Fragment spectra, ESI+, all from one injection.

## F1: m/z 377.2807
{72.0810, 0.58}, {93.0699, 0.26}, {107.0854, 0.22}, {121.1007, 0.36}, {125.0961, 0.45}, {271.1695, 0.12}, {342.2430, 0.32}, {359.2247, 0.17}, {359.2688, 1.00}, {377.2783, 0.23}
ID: Best ion formula, uncertain: C22H37N2O3+. Confidence 0.72. Eluted at 257 s.
Peak formulas, by exact mass: 377.2783 precursor | 359.2688 C22H35N2O2+ | 342.2430 C22H32NO2+ | 125.0961 C8H13O+ | 121.1007 C9H13+ | 107.0854 C8H11+ | 93.0699 C7H9+ | 72.0810 C4H10N+

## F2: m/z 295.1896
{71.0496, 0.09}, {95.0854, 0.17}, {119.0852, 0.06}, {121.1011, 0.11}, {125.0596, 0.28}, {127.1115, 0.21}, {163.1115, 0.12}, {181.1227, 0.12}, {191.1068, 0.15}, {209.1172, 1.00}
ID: Likely formula C17H26O4 ([M+H]+, ion C17H27O4+). Confidence 0.75. Eluted at 235 s.
Peak formulas, by exact mass: 209.1172 C12H17O3+ | 191.1068 C12H15O2+ | 181.1227 C11H17O2+ | 163.1115 C11H15O+ | 127.1115 C8H15O+ | 125.0596 C7H9O2+ | 121.1011 C9H13+ | 119.0852 C9H11+ | 95.0854 C7H11+ | 71.0496 C4H7O+

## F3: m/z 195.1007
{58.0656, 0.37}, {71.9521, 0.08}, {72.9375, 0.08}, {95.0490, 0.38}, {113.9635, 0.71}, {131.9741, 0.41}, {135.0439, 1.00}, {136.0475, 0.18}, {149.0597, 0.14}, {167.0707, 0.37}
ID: Likely formula C11H14O3 ([M+H]+, ion C11H15O3+). Confidence 0.87. Eluted at 334 s.
Peak formulas, by exact mass: 167.0707 C9H11O3+ | 149.0597 C9H9O2+ | 135.0439 C8H7O2+ | 95.0490 C6H7O+

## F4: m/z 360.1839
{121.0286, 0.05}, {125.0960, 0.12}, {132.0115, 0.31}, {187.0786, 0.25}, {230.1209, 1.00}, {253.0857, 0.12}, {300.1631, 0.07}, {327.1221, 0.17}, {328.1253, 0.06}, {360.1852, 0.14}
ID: By mass alone: 125.0960 C8H13O+. Tentative formulas, best first: C17H30NO5S+ 0.28. Eluted at 226 s.

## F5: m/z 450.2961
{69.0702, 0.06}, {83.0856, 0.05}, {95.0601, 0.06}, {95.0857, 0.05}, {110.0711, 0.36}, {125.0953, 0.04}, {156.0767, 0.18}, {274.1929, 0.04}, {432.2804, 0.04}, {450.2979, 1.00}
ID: Likely formula C24H39N3O5 ([M+H]+, ion C24H40N3O5+). Likely class: Carboxylic acids and derivatives. Confidence 0.87. Eluted at 242 s.
Peak formulas, by exact mass: 450.2979 precursor | 274.1929 C18H26O2+• | 156.0767 C6H10N3O2+ | 125.0953 C8H13O+ | 110.0711 C5H8N3+ | 95.0857 C7H11+ | 95.0601 C5H7N2+ | 83.0856 C6H11+ | 69.0702 C5H9+

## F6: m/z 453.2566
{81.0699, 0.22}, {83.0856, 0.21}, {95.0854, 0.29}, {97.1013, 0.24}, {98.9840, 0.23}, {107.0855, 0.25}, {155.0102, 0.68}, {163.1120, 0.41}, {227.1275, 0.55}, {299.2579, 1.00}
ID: By mass alone: 163.1120 C11H15O+, 107.0855 C8H11+, 97.1013 C7H13+, 95.0854 C7H11+, 83.0856 C6H11+, 81.0699 C6H9+. Eluted at 358 s.

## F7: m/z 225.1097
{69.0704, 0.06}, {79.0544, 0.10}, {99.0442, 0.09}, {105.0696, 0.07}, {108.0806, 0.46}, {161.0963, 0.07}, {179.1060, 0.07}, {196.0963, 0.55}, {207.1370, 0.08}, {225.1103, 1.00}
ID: By mass alone: 108.0806 C7H10N+, 99.0442 C5H7O2+, 69.0704 C5H9+. Eluted at 246 s.

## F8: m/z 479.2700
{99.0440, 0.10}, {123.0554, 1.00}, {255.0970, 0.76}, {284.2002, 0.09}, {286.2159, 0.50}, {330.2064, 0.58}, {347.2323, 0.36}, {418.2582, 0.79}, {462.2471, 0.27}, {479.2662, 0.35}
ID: By mass alone: 123.0554 C6H7N2O+, 99.0440 C5H7O2+. Eluted at 280 s.

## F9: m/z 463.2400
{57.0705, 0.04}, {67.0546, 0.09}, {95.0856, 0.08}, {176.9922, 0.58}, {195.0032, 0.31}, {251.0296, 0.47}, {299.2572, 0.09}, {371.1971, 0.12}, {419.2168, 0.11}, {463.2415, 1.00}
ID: Tentatively the lipid LPG O-14:1 (C20H41O8P, [M+Na]+). Confidence 0.60. Eluted at 355 s.
Peak formulas, by exact mass: 463.2415 precursor | 419.2168 C18H37NaO7P+ | 371.1971 C19H32O5P+ | 299.2572 C18H35O3+ | 251.0296 C6H13NaO7P+ | 195.0032 C3H9NaO6P+ | 176.9922 C3H7NaO5P+ | 95.0856 C7H11+ | 67.0546 C5H7+ | 57.0705 C4H9+

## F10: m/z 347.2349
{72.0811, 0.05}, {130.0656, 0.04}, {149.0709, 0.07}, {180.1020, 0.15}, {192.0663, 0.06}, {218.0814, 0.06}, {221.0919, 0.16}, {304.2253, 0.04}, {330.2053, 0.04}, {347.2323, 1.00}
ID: By mass alone: 72.0811 C4H10N+. Eluted at 299 s.

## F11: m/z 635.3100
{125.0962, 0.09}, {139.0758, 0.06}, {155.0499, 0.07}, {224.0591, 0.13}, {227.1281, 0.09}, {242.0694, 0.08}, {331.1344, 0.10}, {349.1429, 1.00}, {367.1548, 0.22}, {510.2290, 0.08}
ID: By mass alone: 139.0758 C8H11O2+, 125.0962 C8H13O+. Eluted at 310 s.

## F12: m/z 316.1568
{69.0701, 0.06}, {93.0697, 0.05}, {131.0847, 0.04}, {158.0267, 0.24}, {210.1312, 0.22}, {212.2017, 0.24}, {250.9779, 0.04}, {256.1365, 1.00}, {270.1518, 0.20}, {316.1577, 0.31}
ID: Best ion formula, uncertain: C15H26NO4S+. This scan alone may not settle the call. Confidence 0.75. Eluted at 253 s.
Peak formulas, by exact mass: 316.1577 precursor | 270.1518 C14H24NO2S+ | 256.1365 C13H22NO2S+ | 212.2017 C13H26NO+ | 210.1312 C12H20NS+ | 158.0267 C6H8NO2S+ | 131.0847 C10H11+ | 93.0697 C7H9+ | 69.0701 C5H9+

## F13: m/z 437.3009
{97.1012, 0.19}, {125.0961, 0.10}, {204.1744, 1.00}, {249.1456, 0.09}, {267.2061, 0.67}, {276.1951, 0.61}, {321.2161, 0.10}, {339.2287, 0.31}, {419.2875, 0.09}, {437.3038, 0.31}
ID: Best ion formula, uncertain: C24H41N2O5+. Confidence 0.64. Eluted at 297 s.
Peak formulas, by exact mass: 437.3038 precursor | 339.2287 C18H31N2O4+ | 321.2161 C18H29N2O3+ | 276.1951 C17H26NO2+ | 267.2061 C15H27N2O2+ | 204.1744 C14H22N+ | 125.0961 C8H13O+ | 97.1012 C7H13+

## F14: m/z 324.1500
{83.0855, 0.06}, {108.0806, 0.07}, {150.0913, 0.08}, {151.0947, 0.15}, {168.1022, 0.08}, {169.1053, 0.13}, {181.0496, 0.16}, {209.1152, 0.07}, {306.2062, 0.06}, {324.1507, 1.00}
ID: By mass alone: 108.0806 C7H10N+, 83.0855 C6H11+. Eluted at 220 s.

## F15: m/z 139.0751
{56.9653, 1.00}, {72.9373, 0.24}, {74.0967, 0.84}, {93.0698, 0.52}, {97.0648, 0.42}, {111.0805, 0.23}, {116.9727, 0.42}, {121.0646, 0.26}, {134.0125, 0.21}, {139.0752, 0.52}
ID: The ion is C8H11O2+. Eluted at 247 s.

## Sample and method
Organism: Homo sapiens
Mass spectrometer: Q Exactive
Method: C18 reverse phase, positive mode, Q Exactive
Time: visit 2
Treatment: baseline (normal sleep)
Material: stool
Extract: ethanol-water (9:1)
Project: ONR Primary - Stool
